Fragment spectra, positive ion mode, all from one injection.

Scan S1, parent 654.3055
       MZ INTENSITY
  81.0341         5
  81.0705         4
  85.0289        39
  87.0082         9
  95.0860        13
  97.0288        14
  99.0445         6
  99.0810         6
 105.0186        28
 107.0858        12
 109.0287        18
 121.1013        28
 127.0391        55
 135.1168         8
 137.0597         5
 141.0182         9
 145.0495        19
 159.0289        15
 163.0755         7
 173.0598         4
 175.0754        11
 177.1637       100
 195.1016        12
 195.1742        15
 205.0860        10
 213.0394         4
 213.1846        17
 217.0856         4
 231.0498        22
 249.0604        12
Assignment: Formula candidates: C39H44NO8+ (100% of fragment height). The first would be C39H43NO8 as [M+H]+. If C39H44NO8+: fragments: 249.0604 C9H13O8+, 231.0498 C9H11O7+, 217.0856 C13H13O3+, 213.1846 C13H25O2+, 213.0394 C9H9O6+, 205.0860 C12H13O3+, 195.1742 C13H23O+, 195.1016 C11H15O3+, 177.1637 C13H21+, 175.0754 C11H11O2+, 173.0598 C11H9O2+, 163.0755 C10H11O2+, 159.0289 C6H7O5+, 145.0495 C6H9O4+, 141.0182 C6H5O4+, 137.0597 C8H9O2+, 135.1168 C10H15+, 127.0391 C6H7O3+, 121.1013 C9H13+, 109.0287 C6H5O2+, 107.0858 C8H11+, 105.0186 C3H5O4+, 99.0810 C6H11O+, 99.0445 C5H7O2+, 97.0288 C5H5O2+, 95.0860 C7H11+, 87.0082 C3H3O3+, 85.0289 C4H5O2+, 81.0705 C6H9+, 81.0341 C5H5O+. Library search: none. It comes off at 3.6 min.

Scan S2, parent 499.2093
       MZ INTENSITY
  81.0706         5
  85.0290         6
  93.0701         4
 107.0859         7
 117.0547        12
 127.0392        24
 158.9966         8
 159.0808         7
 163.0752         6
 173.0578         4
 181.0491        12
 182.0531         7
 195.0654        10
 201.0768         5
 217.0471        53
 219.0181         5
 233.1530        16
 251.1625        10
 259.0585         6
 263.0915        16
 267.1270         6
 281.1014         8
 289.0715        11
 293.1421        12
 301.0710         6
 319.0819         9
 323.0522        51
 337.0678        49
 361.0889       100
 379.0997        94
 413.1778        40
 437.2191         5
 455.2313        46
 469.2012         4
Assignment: By mass alone: 127.0392 C6H7O3+, 117.0547 C5H9O3+, 107.0859 C8H11+, 85.0290 C4H5O2+. No formula scored well. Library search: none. It comes off at 3.6 min.

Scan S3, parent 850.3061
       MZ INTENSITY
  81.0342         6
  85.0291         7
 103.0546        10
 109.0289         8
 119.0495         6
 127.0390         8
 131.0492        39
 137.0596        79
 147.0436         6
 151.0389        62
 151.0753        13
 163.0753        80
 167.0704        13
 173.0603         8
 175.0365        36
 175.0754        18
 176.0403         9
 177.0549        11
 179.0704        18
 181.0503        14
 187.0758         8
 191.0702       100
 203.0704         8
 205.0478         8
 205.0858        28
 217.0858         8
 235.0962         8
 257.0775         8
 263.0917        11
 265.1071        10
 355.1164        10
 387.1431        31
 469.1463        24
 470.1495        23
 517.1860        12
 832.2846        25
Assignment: By mass alone: 127.0390 C6H7O3+, 109.0289 C6H5O2+, 103.0546 C8H7+. No formula scored well. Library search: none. It comes off at 3.9 min.

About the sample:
Species: Stachytarpheta cayennensis
Mass spectrometer: Q Exactive
Run details: extract: methanol-water (4:1); method: C18 reverse phase, positive mode, Q Exactive; material: plant; latitude and longitude as deposited: 21.62 N, 158.01 W
Study: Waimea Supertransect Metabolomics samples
